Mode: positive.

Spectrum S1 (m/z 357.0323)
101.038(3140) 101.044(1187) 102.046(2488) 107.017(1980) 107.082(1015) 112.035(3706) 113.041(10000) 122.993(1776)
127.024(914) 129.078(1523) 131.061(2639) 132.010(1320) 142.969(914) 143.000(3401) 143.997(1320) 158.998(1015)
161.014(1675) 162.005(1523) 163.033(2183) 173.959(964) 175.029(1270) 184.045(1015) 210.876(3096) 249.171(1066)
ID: Candidate ion formulas, none certain: C12H13N4O5S2+, score 0.09. By mass alone: 101.038 C8H5+. Eluted at 0.4 min. CE 20.

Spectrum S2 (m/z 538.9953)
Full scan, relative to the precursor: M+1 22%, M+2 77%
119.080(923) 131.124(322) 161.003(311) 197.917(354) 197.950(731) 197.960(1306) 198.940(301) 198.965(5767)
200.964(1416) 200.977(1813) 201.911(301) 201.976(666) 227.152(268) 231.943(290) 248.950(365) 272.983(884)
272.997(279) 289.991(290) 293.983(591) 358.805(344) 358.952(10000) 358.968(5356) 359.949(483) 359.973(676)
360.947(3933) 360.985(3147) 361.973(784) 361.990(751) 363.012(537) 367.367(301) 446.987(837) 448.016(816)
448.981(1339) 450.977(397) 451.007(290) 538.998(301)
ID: Reads as inorganic or metal-containing ion. This scan alone may not settle the call. Confidence 0.78. Eluted at 0.3 min. CE 20.

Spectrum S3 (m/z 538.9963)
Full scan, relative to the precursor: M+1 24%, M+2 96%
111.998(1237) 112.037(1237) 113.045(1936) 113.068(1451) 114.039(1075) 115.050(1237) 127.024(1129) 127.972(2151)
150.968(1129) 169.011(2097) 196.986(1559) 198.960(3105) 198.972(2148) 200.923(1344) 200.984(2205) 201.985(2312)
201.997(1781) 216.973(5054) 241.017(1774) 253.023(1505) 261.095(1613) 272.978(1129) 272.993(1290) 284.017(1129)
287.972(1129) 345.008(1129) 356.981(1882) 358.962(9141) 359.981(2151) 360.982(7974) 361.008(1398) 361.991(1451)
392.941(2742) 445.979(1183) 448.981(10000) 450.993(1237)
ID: Reads as inorganic or metal-containing ion. This scan alone may not settle the call. Confidence 0.77. Eluted at 0.3 min. CE 20.

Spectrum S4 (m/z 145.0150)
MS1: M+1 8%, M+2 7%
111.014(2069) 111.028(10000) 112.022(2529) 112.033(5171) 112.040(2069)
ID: Losses from the precursor: H2S to 111.028. Eluted at 0.4 min. CE 20.

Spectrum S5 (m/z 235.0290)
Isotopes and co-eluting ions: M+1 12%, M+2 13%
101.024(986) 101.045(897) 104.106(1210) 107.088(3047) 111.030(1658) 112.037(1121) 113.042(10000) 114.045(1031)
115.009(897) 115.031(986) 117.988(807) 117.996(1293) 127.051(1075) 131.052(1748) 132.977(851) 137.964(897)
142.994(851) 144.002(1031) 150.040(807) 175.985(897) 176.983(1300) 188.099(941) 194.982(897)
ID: By mass alone: 101.024 C4H5O3+. Eluted at 0.4 min. CE 20.

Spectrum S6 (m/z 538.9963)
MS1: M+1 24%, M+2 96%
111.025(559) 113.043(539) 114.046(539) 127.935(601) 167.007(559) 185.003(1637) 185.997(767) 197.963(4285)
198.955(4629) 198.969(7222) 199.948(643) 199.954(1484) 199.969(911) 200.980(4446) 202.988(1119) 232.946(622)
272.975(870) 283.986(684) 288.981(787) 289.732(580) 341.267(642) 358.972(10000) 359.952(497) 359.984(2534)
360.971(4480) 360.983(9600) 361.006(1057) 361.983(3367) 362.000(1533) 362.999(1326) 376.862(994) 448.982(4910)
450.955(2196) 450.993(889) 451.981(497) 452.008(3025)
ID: Reads as inorganic or metal-containing ion. This scan alone may not settle the call. Confidence 0.76. Eluted at 0.3 min. CE 20.

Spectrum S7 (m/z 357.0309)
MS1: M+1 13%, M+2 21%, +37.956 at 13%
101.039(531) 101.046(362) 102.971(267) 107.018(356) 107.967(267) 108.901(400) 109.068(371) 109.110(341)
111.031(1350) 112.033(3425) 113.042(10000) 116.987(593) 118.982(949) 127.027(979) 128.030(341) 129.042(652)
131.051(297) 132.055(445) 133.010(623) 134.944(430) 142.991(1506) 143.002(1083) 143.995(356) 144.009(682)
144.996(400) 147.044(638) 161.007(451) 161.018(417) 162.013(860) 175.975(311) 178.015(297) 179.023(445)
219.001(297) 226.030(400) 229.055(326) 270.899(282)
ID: Candidate ion formulas, none certain: C12H13N4O5S2+, score 0.25. By mass alone: 101.039 C8H5+. Eluted at 0.3 min. CE 20.

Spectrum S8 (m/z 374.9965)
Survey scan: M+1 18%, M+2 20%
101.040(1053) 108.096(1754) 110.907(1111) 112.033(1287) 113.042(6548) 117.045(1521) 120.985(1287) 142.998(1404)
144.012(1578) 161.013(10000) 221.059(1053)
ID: By mass alone: 142.998 C5H3O5+, 117.045 C7H5N2+, 101.040 C8H5+. Eluted at 0.3 min. CE 20.

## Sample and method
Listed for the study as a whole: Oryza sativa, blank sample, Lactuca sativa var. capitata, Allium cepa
Mass spectrometer: Waters Xevo G2 Q-Tof
This injection: growth med: soil (promix and vermiculite); organism: Allium cepa; tissue: leaf, stem; cultivar: Focus
Title: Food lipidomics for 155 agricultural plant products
